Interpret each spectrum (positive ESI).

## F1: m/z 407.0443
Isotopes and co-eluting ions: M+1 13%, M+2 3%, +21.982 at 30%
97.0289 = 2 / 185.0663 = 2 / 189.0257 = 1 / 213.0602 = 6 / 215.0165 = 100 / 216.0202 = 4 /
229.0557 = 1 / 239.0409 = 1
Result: No confident match or formula. RT 2.1 min. CE 30.

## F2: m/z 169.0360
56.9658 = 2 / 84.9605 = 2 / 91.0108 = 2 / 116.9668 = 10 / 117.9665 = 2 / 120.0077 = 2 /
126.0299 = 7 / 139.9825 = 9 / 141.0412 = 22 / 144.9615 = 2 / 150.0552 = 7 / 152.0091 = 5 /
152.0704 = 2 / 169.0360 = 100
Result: Unknown. RT 2.0 min. CE 30.

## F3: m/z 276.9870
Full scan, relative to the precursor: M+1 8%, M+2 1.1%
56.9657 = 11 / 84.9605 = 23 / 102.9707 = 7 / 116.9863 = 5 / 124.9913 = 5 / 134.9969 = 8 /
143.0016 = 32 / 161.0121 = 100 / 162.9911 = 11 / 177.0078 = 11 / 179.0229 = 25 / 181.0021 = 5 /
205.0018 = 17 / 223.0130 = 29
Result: Likely calcium adduct ion: CaC7H9O9+. RT 2.0 min. CE 30.

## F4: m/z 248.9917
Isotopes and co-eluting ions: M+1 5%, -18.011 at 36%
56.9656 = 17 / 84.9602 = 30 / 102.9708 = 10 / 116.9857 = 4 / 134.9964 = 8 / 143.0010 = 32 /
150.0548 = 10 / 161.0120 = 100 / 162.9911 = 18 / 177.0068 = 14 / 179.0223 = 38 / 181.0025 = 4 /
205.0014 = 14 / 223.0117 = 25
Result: Likely calcium adduct ion: CaC6H9O8+. RT 2.0 min. CE 30.

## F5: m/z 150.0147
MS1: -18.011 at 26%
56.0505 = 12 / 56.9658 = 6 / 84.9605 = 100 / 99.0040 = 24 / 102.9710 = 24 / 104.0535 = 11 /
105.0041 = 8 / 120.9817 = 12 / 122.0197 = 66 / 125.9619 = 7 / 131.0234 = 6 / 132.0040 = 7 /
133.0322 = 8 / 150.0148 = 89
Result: Reads as inorganic or metal-containing ion. RT 2.0 min. CE 30.

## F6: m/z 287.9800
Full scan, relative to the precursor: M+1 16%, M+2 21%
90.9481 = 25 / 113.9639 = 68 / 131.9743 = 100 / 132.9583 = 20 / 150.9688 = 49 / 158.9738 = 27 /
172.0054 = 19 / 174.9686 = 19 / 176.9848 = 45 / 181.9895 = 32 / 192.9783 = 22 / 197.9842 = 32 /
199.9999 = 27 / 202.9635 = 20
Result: Reads as inorganic or metal-containing ion. RT 2.0 min. CE 30.

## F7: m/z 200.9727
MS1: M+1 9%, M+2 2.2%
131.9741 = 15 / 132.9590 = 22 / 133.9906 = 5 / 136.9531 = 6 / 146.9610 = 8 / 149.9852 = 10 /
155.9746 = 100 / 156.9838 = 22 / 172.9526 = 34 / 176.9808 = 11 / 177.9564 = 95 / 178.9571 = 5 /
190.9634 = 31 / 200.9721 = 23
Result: Reads as inorganic or metal-containing ion. RT 1.9 min. CE 30.

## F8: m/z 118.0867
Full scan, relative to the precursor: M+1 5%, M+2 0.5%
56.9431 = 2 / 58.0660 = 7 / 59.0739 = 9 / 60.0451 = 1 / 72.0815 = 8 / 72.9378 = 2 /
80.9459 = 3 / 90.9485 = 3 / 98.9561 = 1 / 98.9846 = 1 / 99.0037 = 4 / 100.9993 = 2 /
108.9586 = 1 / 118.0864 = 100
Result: Fragments with one fitting formula: 72.0815 C4H10N+, 60.0451 C2H6NO+, 58.0660 C3H8N+. RT 2.0 min. CE 30.

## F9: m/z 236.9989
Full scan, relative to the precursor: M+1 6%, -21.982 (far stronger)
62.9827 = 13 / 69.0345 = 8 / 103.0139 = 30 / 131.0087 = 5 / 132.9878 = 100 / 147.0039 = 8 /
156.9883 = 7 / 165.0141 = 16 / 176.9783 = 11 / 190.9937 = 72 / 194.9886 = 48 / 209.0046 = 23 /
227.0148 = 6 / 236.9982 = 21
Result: Unassigned. RT 2.0 min. CE 30.

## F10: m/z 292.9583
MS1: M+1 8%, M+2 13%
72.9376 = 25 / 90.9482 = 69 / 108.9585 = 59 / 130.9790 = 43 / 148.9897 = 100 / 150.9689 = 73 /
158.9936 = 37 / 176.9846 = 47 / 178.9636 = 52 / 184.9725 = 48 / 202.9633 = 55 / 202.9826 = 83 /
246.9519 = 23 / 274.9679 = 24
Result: Reads as inorganic or metal-containing ion. RT 2.0 min. CE 30.

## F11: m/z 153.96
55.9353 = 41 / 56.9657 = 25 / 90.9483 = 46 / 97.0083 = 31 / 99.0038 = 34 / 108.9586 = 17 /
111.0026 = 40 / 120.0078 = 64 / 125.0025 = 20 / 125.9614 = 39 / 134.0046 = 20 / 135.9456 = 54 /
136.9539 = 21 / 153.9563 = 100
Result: Reads as inorganic or metal-containing ion. RT 2.0 min. CE 30.

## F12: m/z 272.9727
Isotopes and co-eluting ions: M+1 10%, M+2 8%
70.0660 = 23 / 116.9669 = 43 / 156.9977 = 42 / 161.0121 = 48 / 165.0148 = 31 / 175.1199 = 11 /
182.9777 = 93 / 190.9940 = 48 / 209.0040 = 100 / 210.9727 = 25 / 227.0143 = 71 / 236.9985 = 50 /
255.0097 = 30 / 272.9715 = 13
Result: Fragments with one fitting formula: 70.0660 C4H8N+. RT 2.0 min. CE 30.

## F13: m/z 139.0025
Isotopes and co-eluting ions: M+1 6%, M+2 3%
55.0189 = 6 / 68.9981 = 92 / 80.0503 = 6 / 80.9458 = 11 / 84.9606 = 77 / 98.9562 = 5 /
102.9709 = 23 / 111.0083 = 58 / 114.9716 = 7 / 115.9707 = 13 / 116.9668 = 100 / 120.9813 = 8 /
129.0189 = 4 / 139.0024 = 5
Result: Fragments with one fitting formula: 111.0083 C5H3O3+, 55.0189 C3H3O+. RT 2.0 min. CE 30.

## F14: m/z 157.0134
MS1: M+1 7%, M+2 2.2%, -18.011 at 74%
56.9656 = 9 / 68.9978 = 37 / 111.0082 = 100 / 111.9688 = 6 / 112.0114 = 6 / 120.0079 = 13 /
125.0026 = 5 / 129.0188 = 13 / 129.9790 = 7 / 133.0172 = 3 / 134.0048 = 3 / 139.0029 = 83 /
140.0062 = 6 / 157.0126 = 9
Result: Fragments with one fitting formula: 111.0082 C5H3O3+. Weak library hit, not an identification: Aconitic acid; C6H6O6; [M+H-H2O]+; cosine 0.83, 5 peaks. RT 2.0 min. CE 30.

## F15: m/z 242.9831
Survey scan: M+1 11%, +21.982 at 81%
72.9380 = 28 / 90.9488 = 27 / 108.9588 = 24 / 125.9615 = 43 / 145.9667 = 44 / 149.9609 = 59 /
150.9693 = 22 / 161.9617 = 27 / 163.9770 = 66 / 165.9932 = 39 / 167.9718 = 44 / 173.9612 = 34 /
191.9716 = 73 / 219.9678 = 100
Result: Reads as inorganic or metal-containing ion. RT 2.0 min. CE 30.

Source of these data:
Sample origin: Zea mays
Acquired on: Thermo Q Exactive Orbitrap
Sample metadata: treatment: control temperature (normal day / normal night); time: 16 days after pollination; method: positive mode; material: Maize kernel; chromatography: Reversed phase; ACE Excel 2 C18-PFP (100 x 2.1mm, 2um)
Data set: 2014 Biotron Experiment Metabolites
